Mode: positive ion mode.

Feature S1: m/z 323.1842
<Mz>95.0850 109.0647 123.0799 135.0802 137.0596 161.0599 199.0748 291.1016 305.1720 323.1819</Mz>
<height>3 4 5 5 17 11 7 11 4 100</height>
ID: Fragments with one fitting formula: 137.0596 C8H9O2+, 135.0802 C9H11O+, 123.0799 C8H11O+, 109.0647 C7H9O+, 95.0850 C7H11+. Retention 218 s.

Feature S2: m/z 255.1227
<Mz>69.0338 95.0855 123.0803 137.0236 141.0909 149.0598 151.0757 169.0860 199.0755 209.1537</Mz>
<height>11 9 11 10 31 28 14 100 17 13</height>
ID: Ion C13H19O5+, likely [M+H]+ of C13H18O5; structure open. Retention 218 s.
Peak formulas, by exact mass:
69.0338 = C4H5O+
95.0855 = C7H11+
123.0803 = C8H11O+
137.0236 = C7H5O3+
141.0909 = C8H13O2+
149.0598 = C9H9O2+
151.0757 = C9H11O2+
169.0860 = C9H13O3+ loss of C4H6O2

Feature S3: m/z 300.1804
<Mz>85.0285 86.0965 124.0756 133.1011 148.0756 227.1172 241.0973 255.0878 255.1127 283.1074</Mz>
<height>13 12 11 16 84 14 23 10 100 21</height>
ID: Ion formula probably C15H26NO5+. Retention 219 s.

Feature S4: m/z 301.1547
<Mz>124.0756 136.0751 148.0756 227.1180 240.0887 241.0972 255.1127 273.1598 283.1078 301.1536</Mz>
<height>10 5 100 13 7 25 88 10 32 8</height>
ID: The ion is C17H21N2O3+. This scan alone may not settle the call. Retention 220 s.
Peak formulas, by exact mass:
124.0756 = C7H10NO+
136.0751 = C8H10NO+
148.0756 = C9H10NO+
227.1180 = C14H15N2O+ loss of C3H6O2
241.0972 = C14H13N2O2+ loss of C3H8O
255.1127 = C15H15N2O2+ loss of C2H6O
273.1598 = C16H21N2O2+ loss of CO
301.1536 = precursor

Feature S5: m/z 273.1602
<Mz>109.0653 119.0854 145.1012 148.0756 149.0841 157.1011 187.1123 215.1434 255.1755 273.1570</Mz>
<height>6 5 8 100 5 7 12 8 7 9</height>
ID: Ion formula probably C16H21N2O2+. This scan alone may not settle the call. Retention 220 s.
Peak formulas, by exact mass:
109.0653 = C7H9O+
119.0854 = C9H11+
145.1012 = C11H13+
148.0756 = C9H10NO+
157.1011 = C12H13+
187.1123 = C13H15O+ loss of C3H6N2O
215.1434 = C15H19O+ loss of CH2N2O
273.1570 = precursor

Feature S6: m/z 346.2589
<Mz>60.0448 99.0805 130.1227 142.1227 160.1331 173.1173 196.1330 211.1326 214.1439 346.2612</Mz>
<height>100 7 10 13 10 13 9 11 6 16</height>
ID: Ion C18H36NO5+, likely [M+H]+ of C18H35NO5; structure open. This scan alone may not settle the call. Retention 221 s.
Peak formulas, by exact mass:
60.0448 = C2H6NO+
99.0805 = C6H11O+
130.1227 = C7H16NO+
142.1227 = C8H16NO+
160.1331 = C8H18NO2+
173.1173 = C9H17O3+
214.1439 = C11H20NO3+
346.2612 = precursor

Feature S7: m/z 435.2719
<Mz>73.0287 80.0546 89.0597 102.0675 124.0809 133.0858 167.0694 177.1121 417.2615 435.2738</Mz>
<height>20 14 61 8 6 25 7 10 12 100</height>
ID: Ion formula probably C23H40NaO6+. This scan alone may not settle the call. Retention 225 s.
Peak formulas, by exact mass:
73.0287 = C3H5O2+
167.0694 = C9H11O3+
417.2615 = C23H38NaO5+ loss of H2O
435.2738 = precursor

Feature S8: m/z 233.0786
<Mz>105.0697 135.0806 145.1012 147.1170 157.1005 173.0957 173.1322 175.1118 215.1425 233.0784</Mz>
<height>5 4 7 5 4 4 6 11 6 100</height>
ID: Ion formula probably C11H14NaO4+. Retention 227 s.
Peak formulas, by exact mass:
105.0697 = C8H9+
135.0806 = C9H11O+ loss of C2H3NaO3
233.0784 = precursor

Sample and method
Source given for the study: environmental samples
Instrument: Q Exactive
Preparation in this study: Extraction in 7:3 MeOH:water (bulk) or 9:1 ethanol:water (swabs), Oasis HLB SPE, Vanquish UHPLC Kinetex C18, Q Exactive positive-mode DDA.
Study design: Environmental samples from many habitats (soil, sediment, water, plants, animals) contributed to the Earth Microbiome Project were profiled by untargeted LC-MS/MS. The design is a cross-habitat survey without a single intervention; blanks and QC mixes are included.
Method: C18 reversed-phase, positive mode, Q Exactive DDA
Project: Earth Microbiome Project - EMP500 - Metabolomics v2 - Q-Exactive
